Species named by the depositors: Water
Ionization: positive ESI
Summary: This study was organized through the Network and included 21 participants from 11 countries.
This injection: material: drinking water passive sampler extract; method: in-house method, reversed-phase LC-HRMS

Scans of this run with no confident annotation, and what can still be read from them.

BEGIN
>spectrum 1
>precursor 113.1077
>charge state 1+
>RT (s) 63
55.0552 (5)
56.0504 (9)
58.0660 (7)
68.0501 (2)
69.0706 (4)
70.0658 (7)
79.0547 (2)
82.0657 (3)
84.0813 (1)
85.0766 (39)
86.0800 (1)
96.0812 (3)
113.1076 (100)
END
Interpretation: Ion C6H13N2+, likely [M+H]+ of C6H12N2; structure open. (p = 0.87).
Annotated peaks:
- m/z 55.0552 C4H7+
- m/z 56.0504 C3H6N+
- m/z 58.0660 C3H8N+
- m/z 68.0501 C4H6N+
- m/z 69.0706 C5H9+
- m/z 70.0658 C4H8N+
- m/z 82.0657 C5H8N+
- m/z 85.0766 C4H9N2+
- m/z 96.0812 C6H10N+
- m/z 113.1076 precursor

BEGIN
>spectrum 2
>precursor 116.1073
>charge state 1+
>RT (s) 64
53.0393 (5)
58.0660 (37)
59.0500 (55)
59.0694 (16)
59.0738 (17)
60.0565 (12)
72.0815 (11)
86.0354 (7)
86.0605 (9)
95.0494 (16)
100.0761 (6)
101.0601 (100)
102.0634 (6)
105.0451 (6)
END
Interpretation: Ion formula probably C6H14NO+. May be an in-source fragment. Some main peaks are unassigned, so the spectrum may be mixed.

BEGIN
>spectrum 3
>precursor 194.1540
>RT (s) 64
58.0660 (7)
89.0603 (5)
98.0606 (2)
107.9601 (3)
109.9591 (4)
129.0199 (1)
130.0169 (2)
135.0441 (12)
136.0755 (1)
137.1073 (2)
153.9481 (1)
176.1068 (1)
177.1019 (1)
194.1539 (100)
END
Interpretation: Ion formula probably C12H20NO+. The call may need more than this one scan.

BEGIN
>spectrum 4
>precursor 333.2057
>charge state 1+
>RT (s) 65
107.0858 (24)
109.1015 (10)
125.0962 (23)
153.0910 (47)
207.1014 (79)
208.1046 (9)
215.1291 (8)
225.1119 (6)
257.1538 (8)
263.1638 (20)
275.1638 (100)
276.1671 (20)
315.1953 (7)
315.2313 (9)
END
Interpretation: Tentatively Cannabichromanon, CCCCCc1cc(O)c2c(c1)OC(C)(C)C(CCC(C)=O)C2=O or a related isomer (C20H28O4, [M+H]+). Class: Benzopyrans. (p = 0.52).
Ranked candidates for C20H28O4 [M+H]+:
- 47% Cannabichromanon, CCCCCc1cc(O)c2c(c1)OC(C)(C)C(CCC(C)=O)C2=O
- 53% something else
Annotated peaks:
- m/z 107.0858 C8H11+
- m/z 109.1015 C8H13+
- m/z 125.0962 C8H13O+
- m/z 153.0910 C9H13O2+
- m/z 207.1014 C12H15O3+
- m/z 225.1119 C12H17O4+
- m/z 257.1538 C17H21O2+
- m/z 263.1638 C16H23O3+
- m/z 275.1638 C17H23O3+
- m/z 315.1953 C20H27O3+

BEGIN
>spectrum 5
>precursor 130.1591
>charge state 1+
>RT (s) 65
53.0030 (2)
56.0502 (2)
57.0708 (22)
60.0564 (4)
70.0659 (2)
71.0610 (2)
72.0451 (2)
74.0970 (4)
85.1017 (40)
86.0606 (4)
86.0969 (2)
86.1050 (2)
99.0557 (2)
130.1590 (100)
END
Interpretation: Ion formula probably C8H20N+. This scan alone may not settle the call. (p = 0.85).
Annotated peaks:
- m/z 57.0708 C4H9+
- m/z 74.0970 C4H12N+
- m/z 85.1017 C6H13+
- m/z 86.0969 C5H12N+
- m/z 130.1590 precursor

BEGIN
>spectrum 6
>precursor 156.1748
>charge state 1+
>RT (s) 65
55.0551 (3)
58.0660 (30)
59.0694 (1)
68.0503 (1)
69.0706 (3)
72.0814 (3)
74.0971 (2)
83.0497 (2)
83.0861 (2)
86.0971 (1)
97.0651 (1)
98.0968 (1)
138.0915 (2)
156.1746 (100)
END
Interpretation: Ion formula C10H22N+; adduct and structure open. This scan alone may not settle the call. (p = 0.97).
Annotated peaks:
- m/z 55.0551 C4H7+
- m/z 58.0660 C3H8N+
- m/z 69.0706 C5H9+
- m/z 72.0814 C4H10N+
- m/z 74.0971 C4H12N+
- m/z 83.0861 C6H11+
- m/z 156.1746 precursor

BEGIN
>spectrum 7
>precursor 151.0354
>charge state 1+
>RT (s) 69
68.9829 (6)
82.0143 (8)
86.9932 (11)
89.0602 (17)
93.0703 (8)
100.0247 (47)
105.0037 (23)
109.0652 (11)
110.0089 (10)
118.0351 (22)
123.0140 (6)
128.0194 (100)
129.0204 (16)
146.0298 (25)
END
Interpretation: Probably not a sample metabolite as such: magnesium adduct ion, MgC5H7N2O2+. (p = 0.79)

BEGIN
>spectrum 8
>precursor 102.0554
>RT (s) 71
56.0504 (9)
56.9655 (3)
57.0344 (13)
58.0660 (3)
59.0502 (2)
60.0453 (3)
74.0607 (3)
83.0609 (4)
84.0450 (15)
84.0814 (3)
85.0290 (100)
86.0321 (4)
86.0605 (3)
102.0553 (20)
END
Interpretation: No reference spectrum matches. No confident formula. Precursor loses NH3 to 85.0290, H2O to 84.0450, CH3NO to 57.0344.

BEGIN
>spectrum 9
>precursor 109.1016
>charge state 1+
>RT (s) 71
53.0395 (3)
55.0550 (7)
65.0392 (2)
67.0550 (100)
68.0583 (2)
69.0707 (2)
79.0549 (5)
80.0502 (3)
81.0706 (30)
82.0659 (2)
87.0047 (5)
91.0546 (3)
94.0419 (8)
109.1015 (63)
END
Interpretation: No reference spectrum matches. No confident formula. Precursor loses C2H4 to 81.0706, C3H6 to 67.0550.

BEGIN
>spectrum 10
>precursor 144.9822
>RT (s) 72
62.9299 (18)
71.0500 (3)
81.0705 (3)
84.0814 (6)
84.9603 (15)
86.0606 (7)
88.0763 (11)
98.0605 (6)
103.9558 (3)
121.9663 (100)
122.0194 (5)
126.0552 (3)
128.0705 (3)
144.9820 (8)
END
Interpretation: Probably not a sample metabolite as such: iron adduct ion, FeC3H7NO2+. (p = 0.97)

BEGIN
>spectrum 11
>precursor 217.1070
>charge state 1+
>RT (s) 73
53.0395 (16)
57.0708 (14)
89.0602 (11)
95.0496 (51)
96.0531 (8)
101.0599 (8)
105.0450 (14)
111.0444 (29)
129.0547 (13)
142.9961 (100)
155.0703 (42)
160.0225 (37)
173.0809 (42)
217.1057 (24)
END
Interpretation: Ion formula probably C10H17O5+. (p = 0.52).
Annotated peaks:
- m/z 53.0395 C4H5+
- m/z 57.0708 C4H9+
- m/z 89.0602 C4H9O2+
- m/z 95.0496 C6H7O+
- m/z 101.0599 C5H9O2+
- m/z 111.0444 C6H7O2+
- m/z 129.0547 C6H9O3+
- m/z 155.0703 C8H11O3+
- m/z 173.0809 C8H13O4+
- m/z 217.1057 precursor

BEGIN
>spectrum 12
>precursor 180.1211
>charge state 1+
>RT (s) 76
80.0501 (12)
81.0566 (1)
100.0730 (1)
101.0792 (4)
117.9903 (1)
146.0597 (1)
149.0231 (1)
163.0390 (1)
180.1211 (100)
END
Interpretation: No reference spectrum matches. No confident formula.

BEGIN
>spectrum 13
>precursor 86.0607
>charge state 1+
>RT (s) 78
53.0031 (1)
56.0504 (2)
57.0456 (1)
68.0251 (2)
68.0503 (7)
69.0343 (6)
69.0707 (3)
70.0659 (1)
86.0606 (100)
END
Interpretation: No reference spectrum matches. No confident formula. Precursor loses NH3 to 69.0343, H2O to 68.0503, CH2O to 56.0504.

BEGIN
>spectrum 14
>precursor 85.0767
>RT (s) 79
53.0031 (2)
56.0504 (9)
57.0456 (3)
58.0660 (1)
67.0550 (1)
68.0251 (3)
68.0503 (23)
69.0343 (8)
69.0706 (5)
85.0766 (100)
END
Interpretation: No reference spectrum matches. No confident formula. Precursor loses NH3 to 68.0503, C2H4 to 57.0456.

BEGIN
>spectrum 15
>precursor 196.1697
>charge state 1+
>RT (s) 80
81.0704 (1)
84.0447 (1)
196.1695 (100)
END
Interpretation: Ion formula C12H22NO+; adduct and structure open. (p = 0.99).
Ranked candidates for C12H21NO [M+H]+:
- 7% N-prop-2-ynylnonanamide, C#CCNC(=O)CCCCCCCC
- 3% CCCCCC=CCC1CCC(=O)N1 (in silico)
- 90% something else
Annotated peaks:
- m/z 81.0704 C6H9+
- m/z 84.0447 C4H6NO+
- m/z 196.1695 precursor

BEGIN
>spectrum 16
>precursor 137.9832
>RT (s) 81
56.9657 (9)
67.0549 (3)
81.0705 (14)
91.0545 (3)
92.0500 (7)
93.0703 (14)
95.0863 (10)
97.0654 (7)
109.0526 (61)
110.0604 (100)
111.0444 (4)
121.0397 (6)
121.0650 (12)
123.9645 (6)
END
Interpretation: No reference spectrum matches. No confident formula.

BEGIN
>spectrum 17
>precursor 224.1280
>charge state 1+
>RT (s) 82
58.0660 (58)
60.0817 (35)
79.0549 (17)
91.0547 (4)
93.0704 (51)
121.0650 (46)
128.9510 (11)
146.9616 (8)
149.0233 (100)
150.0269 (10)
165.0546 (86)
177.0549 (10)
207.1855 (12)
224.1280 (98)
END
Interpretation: Ion formula probably C12H18NO3+. (p = 0.55).
Annotated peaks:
- m/z 58.0660 C3H8N+
- m/z 60.0817 C3H10N+
- m/z 79.0549 C6H7+
- m/z 91.0547 C7H7+
- m/z 93.0704 C7H9+
- m/z 121.0650 C8H9O+
- m/z 165.0546 C9H9O3+
- m/z 224.1280 precursor

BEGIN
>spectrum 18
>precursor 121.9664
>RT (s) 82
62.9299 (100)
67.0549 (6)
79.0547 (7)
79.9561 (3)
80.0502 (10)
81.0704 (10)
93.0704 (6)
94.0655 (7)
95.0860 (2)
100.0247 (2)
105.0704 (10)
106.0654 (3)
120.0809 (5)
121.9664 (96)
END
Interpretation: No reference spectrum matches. No confident formula.

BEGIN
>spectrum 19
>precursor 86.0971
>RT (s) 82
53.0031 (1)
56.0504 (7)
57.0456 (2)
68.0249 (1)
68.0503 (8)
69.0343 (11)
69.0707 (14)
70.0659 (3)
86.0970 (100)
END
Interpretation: Ion formula probably C5H12N+. (p = 0.74).
Ranked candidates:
- 13% Piperidine, C1CCNCC1 as [M+H]+
- 8% methyl-methylidene-propan-2-ylazanium, C=[N+](C)C(C)C as [M]+
- 3% 2-methylbutan-1-imine, CCC(C)C=N as [M+H]+
- 76% something else
Annotated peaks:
- m/z 56.0504 C3H6N+
- m/z 69.0707 C5H9+
- m/z 70.0659 C4H8N+
- m/z 86.0970 precursor

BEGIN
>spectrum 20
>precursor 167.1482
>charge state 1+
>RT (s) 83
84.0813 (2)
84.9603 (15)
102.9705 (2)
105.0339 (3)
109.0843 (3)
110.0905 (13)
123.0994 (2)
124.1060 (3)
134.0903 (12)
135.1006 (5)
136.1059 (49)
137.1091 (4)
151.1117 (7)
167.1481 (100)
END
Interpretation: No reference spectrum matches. No confident formula. Precursor loses CH5N to 136.1059.

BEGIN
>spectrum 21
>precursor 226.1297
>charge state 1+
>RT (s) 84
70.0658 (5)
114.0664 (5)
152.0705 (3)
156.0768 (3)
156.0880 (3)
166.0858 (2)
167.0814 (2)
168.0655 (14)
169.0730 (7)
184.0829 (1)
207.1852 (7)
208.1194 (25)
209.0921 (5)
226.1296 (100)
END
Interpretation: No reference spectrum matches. No confident formula. Precursor loses H2O to 208.1194. Low-mass fragments fit 168.0655 C8H10NO3+, 167.0814 C8H11N2O2+, 156.0768 C6H10N3O2+, 152.0705 C8H10NO2+, 114.0664 C4H8N3O+.

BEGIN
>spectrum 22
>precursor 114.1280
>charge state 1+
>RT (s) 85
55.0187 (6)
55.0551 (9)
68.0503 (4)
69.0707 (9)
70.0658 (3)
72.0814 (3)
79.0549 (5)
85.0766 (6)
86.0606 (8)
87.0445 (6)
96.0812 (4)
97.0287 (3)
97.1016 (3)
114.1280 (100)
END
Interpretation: Ion C7H16N+, likely [M+H]+ of C7H15N; structure open.

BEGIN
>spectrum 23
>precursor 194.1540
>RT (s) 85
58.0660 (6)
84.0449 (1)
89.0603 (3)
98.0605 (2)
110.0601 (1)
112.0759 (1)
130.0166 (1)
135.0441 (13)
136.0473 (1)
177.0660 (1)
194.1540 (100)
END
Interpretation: Ion formula probably C12H20NO+. The call may need more than this one scan.

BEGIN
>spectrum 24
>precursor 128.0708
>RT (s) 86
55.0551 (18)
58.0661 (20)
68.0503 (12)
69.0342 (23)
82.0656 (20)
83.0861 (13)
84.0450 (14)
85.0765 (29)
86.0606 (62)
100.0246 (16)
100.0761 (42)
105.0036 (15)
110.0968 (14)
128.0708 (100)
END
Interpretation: Ion formula probably C6H10NO2+. (p = 0.85).
Annotated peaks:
- m/z 55.0551 C4H7+
- m/z 58.0661 C3H8N+
- m/z 68.0503 C4H6N+
- m/z 69.0342 C4H5O+
- m/z 82.0656 C5H8N+
- m/z 84.0450 C4H6NO+
- m/z 86.0606 C4H8NO+
- m/z 100.0761 C5H10NO+
- m/z 128.0708 precursor

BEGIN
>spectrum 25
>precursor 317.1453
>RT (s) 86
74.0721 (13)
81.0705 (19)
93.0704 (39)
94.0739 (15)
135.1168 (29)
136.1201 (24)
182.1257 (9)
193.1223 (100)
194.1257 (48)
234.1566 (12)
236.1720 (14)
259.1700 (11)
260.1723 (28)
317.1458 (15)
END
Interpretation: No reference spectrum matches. No confident formula. Low-mass fragments fit 135.1168 C10H15+.

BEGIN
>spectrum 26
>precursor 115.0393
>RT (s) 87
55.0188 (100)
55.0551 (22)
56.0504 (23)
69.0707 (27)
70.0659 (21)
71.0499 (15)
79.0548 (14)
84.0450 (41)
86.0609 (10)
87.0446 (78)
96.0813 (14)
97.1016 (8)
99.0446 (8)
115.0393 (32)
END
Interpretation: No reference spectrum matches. No confident formula. Precursor loses CO to 87.0446, CO2 to 71.0499, C2H4O2 to 55.0188.

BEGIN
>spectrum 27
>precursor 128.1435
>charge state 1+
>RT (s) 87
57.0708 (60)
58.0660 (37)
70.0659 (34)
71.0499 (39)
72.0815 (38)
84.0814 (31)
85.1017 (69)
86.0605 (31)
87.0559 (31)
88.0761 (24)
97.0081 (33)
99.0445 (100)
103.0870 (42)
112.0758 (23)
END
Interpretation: Ion C8H18N+, likely [M+H]+ of C8H17N; structure open. Some main peaks are unassigned, so the spectrum may be mixed.

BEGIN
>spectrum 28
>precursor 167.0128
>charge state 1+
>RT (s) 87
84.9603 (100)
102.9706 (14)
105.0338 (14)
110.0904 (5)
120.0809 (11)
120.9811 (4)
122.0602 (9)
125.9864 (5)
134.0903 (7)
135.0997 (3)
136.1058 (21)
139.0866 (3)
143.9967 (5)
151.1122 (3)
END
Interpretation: Probably not a sample metabolite as such: calcium adduct ion, CaC5H7N2O2+. This scan alone may not settle the call. (p = 0.84)

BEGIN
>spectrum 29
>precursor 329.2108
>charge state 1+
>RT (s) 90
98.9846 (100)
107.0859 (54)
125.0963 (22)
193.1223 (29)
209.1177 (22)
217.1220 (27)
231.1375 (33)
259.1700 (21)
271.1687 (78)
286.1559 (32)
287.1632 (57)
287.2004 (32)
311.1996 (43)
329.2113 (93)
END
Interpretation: Ion C21H29O3+, likely [M+H]+ of C21H28O3; structure open. (p = 0.83).
Ranked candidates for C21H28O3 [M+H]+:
- 8% CCCCCc1cc(O)c2c(c1)OC(C)(C)C1=C2C(=O)C(C)CC1
- 8% CCCCCc1cc(O)c2c(c1)OC(C)(C)C1=C2CC(C)CC1=O
- 84% something else
Annotated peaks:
- m/z 107.0859 C8H11+
- m/z 125.0963 C8H13O+
- m/z 193.1223 C12H17O2+
- m/z 209.1177 C12H17O3+
- m/z 217.1220 C14H17O2+
- m/z 231.1375 C15H19O2+
- m/z 259.1700 C17H23O2+
- m/z 271.1687 C18H23O2+
- m/z 286.1559 C18H22O3+•
- m/z 287.1632 C18H23O3+
- m/z 287.2004 C19H27O2+
- m/z 311.1996 C21H27O2+
- m/z 329.2113 precursor
